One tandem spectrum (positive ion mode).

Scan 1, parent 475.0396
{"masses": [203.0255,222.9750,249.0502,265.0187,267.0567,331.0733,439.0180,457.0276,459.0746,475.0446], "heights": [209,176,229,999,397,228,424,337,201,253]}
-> Mass differences fit 2 H2O to 439.0180. Observed at 0.9 min.

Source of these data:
Listed for the study as a whole: Homo sapiens, environmental samples
Mass spectrometer: Orbitrap (Q-Exactive)
Study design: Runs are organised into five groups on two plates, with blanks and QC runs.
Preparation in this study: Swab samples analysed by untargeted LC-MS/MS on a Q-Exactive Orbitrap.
Material: swab
Repository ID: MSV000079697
